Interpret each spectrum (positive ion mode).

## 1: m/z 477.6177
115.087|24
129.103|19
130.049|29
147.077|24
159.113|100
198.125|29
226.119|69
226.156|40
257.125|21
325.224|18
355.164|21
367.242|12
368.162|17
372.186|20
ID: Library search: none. Formula: undetermined. By mass alone: 159.113 C7H15N2O2+, 147.077 C5H11N2O3+, 129.103 C6H13N2O+, 115.087 C5H11N2O+. Elutes at 3.4 min.

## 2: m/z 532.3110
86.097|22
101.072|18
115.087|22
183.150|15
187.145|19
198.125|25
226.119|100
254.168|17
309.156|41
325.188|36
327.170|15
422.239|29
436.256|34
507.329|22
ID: Tentative composition C25H43N5NaO6+. This spectrum alone may not be enough to confirm it. Elutes at 3.4 min.
Peak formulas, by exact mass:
  m/z 86.097 C5H12N+
  m/z 101.072 C4H9N2O+
  m/z 115.087 C5H11N2O+
  m/z 187.145 C9H19N2O2+
  m/z 198.125 C9H16N3O2+
  m/z 254.168 C18H22O+•
  m/z 309.156 C14H21N4O4+
  m/z 325.188 C15H25N4O4+
  m/z 327.170 C17H24N2NaO3+
  m/z 422.239 C18H33N5NaO5+

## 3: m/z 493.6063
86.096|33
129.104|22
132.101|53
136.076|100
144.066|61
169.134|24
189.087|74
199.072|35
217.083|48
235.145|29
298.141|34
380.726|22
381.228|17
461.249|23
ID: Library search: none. Formula: undetermined. By mass alone: 144.066 C6H10NO3+, 136.076 C8H10NO+, 86.096 C5H12N+. Often a marker: 136.076 (tyrosine immonium), 86.096 (leucine or isoleucine immonium); isomers are possible. Elutes at 3.4 min.

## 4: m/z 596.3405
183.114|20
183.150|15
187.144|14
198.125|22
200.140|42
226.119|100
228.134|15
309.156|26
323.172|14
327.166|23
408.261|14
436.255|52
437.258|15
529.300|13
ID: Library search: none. Formula: undetermined. Elutes at 3.5 min.

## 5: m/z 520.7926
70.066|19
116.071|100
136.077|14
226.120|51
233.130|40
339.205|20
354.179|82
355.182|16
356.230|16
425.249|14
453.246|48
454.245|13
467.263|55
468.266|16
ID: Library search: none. Formula: undetermined. By mass alone: 116.071 C5H10NO2+, 70.066 C4H8N+. Often a marker: 70.066 (proline immonium); isomers are possible. Elutes at 3.5 min.

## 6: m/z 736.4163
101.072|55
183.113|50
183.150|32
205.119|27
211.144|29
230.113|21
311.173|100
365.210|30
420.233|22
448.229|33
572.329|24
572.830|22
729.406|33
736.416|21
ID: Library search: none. Formula: undetermined. By mass alone: 101.072 C4H9N2O+. Elutes at 3.5 min.

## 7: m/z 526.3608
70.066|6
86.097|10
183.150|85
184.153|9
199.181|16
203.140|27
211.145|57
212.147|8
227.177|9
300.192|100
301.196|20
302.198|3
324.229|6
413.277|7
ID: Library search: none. Formula: undetermined. By mass alone: 86.097 C5H12N+, 70.066 C4H8N+. Elutes at 3.5 min.

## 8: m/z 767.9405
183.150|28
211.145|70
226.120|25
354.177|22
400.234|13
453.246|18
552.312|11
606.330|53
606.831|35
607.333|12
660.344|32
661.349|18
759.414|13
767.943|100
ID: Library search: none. Formula: undetermined. Elutes at 3.5 min.

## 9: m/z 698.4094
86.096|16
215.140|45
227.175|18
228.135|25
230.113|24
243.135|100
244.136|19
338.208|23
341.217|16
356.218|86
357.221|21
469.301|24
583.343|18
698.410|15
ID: Tentative composition C32H56N7O10+. Elutes at 3.6 min.
Structure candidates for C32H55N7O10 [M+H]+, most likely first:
  CCC(C)C(NC(=O)C(CCC(=O)O)NC(=O)C(N)CC(C)C)C(=O)NC(CC(C)C)C(=O)N1CCCC1C(=O)NC(CC(N)=O)C(=O)O (in silico) 11%
  none of these 89%
Peak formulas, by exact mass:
  m/z 86.096 C5H12N+
  m/z 215.140 C10H19N2O3+
  m/z 228.135 C10H18N3O3+
  m/z 230.113 C7H14N6O3+•
  m/z 243.135 C11H19N2O4+
  m/z 338.208 C17H28N3O4+
  m/z 341.217 C15H33O8+
  m/z 356.218 C17H30N3O5+
  m/z 698.410 C32H56N7O10+ precursor

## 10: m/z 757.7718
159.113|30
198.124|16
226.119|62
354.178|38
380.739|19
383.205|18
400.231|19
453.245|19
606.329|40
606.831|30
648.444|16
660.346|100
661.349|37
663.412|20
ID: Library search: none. Formula: undetermined. By mass alone: 159.113 C7H15N2O2+. Elutes at 3.6 min.

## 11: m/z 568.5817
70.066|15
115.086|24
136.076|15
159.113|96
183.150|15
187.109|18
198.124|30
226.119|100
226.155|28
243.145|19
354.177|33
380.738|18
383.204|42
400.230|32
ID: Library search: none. Formula: undetermined. By mass alone: 159.113 C7H15N2O2+, 136.076 C8H10NO+, 115.086 C5H11N2O+, 70.066 C4H8N+. Elutes at 3.6 min.

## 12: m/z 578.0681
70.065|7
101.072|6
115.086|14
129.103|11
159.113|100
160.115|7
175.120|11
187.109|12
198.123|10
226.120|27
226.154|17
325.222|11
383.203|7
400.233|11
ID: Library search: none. Formula: undetermined. By mass alone: 129.103 C6H13N2O+, 101.072 C4H9N2O+, 70.065 C4H8N+. Elutes at 3.6 min.

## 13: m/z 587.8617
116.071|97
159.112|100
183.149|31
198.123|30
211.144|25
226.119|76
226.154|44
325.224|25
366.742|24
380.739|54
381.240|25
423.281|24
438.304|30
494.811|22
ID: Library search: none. Formula: undetermined. By mass alone: 116.071 C5H10NO2+. Elutes at 3.7 min.

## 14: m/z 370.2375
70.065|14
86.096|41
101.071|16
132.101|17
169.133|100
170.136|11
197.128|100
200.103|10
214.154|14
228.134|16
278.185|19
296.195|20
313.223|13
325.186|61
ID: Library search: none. Formula: undetermined. By mass alone: 101.071 C4H9N2O+, 86.096 C5H12N+, 70.065 C4H8N+. Often a marker: 86.096 (leucine or isoleucine immonium); isomers are possible. Elutes at 3.8 min.

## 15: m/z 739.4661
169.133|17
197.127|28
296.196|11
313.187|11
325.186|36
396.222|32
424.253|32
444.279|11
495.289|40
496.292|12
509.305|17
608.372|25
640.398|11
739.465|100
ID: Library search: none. Formula: undetermined. Elutes at 3.8 min.

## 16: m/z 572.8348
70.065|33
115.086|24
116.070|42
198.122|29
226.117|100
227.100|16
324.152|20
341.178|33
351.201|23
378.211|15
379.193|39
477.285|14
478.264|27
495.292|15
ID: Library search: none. Formula: undetermined. By mass alone: 70.065 C4H8N+. Often a marker: 70.065 (proline immonium); isomers are possible. Elutes at 3.8 min.

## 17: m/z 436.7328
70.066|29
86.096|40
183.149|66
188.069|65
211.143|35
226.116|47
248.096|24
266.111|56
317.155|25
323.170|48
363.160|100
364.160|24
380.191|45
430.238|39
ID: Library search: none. Formula: undetermined. By mass alone: 70.066 C4H8N+. Often a marker: 70.066 (proline immonium); isomers are possible. Elutes at 3.8 min.

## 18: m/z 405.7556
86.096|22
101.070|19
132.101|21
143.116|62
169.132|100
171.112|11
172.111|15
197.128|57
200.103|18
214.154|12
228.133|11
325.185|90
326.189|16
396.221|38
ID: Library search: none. Formula: undetermined. Elutes at 3.9 min.

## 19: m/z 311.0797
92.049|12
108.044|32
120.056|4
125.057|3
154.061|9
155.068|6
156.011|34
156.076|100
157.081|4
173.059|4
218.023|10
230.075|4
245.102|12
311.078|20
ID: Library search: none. Formula: undetermined. By mass alone: 154.061 C6H8N3O2+, 92.049 C6H6N+. Elutes at 3.9 min.

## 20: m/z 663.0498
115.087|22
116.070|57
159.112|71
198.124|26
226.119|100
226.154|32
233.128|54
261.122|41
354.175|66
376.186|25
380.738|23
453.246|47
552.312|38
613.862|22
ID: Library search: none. Formula: undetermined. By mass alone: 115.087 C5H11N2O+. Elutes at 3.9 min.

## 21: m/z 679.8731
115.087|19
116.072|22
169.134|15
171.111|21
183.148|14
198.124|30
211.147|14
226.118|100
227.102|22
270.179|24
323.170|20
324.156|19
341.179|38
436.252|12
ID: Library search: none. Formula: undetermined. By mass alone: 115.087 C5H11N2O+. Elutes at 4.0 min.

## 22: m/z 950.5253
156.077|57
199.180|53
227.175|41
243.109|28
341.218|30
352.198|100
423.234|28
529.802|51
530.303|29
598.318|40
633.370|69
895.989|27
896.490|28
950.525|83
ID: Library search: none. Formula: undetermined. By mass alone: 156.077 C6H10N3O2+. Elutes at 4.0 min.

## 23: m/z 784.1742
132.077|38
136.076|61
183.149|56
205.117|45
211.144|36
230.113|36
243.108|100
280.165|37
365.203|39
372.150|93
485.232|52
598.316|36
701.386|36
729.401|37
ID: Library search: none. Formula: undetermined. By mass alone: 136.076 C8H10NO+. Often a marker: 136.076 (tyrosine immonium); isomers are possible. Elutes at 4.0 min.

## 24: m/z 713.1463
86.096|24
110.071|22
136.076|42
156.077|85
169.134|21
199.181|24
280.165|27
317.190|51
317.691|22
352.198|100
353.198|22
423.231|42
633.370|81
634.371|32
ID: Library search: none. Formula: undetermined. By mass alone: 110.071 C5H8N3+, 86.096 C5H12N+. Often a marker: 110.071 (histidine immonium), 86.096 (leucine or isoleucine immonium); isomers are possible. Elutes at 4.0 min.

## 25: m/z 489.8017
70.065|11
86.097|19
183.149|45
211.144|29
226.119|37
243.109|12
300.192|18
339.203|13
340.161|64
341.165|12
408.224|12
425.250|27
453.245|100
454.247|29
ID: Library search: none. Formula: undetermined. By mass alone: 86.097 C5H12N+, 70.065 C4H8N+. Often a marker: 86.097 (leucine or isoleucine immonium); isomers are possible. Elutes at 4.0 min.

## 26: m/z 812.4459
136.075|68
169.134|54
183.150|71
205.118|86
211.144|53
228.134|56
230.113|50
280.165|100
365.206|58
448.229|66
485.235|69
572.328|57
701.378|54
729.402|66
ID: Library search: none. Formula: undetermined. Elutes at 4.0 min.

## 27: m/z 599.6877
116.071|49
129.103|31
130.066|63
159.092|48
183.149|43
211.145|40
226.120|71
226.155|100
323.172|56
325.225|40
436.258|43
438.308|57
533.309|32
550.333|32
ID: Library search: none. Formula: undetermined. By mass alone: 159.092 C10H11N2+, 130.066 C9H8N+, 129.103 C6H13N2O+, 116.071 C5H10NO2+. Often a marker: 159.092 (tryptophan immonium), 130.066 (indole methylene); isomers are possible. Elutes at 4.1 min.

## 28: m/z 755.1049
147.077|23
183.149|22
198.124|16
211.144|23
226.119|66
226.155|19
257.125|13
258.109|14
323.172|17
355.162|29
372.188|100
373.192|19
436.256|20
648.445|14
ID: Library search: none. Formula: undetermined. By mass alone: 147.077 C5H11N2O3+. Elutes at 4.1 min.

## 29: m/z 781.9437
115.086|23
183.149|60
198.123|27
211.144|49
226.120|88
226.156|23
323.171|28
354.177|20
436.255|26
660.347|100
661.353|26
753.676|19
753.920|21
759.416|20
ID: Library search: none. Formula: undetermined. By mass alone: 115.086 C5H11N2O+. Elutes at 4.1 min.

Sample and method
Organism: Homo sapiens
Instrument: maXis
Study design: Human breast milk from mothers of late preterm infants was profiled by untargeted metabolomics.
Preparation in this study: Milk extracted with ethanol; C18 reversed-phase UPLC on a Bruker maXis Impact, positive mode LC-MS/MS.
This injection: method: C18 RP-UPLC, positive mode, Bruker maXis Impact; clinical group: healthy; material: breast milk; extract: ethanol
